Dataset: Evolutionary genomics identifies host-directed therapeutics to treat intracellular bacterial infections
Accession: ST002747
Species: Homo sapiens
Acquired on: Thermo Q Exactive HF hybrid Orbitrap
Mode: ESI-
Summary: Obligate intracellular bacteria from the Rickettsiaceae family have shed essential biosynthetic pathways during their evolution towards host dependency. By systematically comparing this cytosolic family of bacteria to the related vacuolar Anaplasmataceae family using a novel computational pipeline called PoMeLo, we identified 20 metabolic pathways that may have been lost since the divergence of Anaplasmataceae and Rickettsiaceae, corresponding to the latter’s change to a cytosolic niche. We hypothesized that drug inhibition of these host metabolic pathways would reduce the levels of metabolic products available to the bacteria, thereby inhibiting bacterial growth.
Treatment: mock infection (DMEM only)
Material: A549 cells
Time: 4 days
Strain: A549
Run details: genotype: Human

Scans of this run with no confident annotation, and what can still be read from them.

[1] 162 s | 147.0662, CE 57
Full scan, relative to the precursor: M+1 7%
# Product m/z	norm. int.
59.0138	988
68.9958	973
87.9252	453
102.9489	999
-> The ion is C6H11O4-. Some main peaks are unassigned, so the spectrum may be mixed.

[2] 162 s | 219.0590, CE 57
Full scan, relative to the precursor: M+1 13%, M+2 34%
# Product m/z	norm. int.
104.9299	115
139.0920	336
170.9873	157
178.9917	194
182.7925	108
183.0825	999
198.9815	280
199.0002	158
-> Neutral losses: HCl to 183.0825, HPO3 to 139.0920. No formula scored well. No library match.

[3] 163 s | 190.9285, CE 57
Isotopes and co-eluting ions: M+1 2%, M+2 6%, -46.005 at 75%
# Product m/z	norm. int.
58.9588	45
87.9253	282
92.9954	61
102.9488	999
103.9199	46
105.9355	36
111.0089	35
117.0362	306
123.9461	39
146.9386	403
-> Likely inorganic or metal-containing ion.

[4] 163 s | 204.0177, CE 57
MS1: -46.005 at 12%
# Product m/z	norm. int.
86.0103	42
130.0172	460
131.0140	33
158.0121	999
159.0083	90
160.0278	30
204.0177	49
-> Likely metal adduct ion.

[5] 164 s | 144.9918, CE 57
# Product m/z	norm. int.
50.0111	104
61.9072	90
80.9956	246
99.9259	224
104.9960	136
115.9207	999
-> Best ion formula, uncertain: C3HF4O2-. This scan alone may not settle the call. Some main peaks are unassigned, so the spectrum may be mixed. The spectrum may be mixed.

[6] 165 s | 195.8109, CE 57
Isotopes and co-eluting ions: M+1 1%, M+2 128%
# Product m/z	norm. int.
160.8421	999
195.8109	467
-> Likely inorganic or metal-containing ion. This scan alone may not settle the call.

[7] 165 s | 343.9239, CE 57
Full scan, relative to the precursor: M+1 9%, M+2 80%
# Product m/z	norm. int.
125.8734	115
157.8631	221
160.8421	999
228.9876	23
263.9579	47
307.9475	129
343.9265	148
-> Likely inorganic or metal-containing ion.

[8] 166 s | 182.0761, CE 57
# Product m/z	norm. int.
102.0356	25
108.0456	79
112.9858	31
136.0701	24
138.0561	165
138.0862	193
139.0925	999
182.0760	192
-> Neutral losses: CO2 to 138.0862. No formula scored well. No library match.

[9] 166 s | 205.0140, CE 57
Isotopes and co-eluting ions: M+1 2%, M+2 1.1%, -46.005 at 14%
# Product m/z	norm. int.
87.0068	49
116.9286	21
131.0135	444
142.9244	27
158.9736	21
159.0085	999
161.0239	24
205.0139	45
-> Neutral losses: CH2O2 to 159.0085, C2H2O3 to 131.0135. No formula scored well. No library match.

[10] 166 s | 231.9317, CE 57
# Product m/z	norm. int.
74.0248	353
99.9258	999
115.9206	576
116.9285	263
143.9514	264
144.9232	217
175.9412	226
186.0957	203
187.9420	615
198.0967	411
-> Likely inorganic or metal-containing ion.

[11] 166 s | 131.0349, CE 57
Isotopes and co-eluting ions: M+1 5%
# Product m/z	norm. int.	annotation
69.0346	78	C4H5O- (loss of CH2O3)
87.0451	999	C4H7O2- (loss of CO2)
91.9921	54
107.9531	49
113.0240	96	C5H5O3- (loss of H2O)
131.0344	177	precursor
-> [M-H]- of C5H8O4; best candidate, uncertain: Glutaric acid, O=C(O)CCCC(=O)O.
Candidates for C5H8O4 [M-H]-, with the chance of each: Glutaric acid, O=C(O)CCCC(=O)O 0.64; Methylsuccinic acid, CC(CC(=O)O)C(=O)O 0.04; 2-hydroxy-2-methyl-3-oxobutanoic acid, CC(=O)C(C)(O)C(=O)O 0.03; not listed 0.29

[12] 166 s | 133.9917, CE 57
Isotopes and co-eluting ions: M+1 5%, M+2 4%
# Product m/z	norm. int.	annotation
79.9574	104
80.9652	999	HO3S- (loss of C3H3N)
107.0360	60
133.9918	159	precursor
-> Likely 2-cyanoethanesulfonic acid, N#CCCS(=O)(=O)O (C3H5NO3S, [M-H]-). Class: Organic sulfonic acids and derivatives.
Candidates for C3H5NO3S [M-H]-, with the chance of each: 2-cyanoethanesulfonic acid, N#CCCS(=O)(=O)O 0.78; not listed 0.22

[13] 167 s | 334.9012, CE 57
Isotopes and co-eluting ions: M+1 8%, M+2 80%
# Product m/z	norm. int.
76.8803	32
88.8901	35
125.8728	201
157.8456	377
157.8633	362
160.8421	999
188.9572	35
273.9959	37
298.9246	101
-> Likely inorganic or metal-containing ion.

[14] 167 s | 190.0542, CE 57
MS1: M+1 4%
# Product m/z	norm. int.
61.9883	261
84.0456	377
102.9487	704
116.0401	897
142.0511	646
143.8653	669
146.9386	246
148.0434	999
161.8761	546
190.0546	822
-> The ion is C7H12NO3S-.

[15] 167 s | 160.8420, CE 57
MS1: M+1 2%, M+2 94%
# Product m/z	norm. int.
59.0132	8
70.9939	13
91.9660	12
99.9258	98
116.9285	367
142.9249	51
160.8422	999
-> Likely inorganic or metal-containing ion. This scan alone may not settle the call.
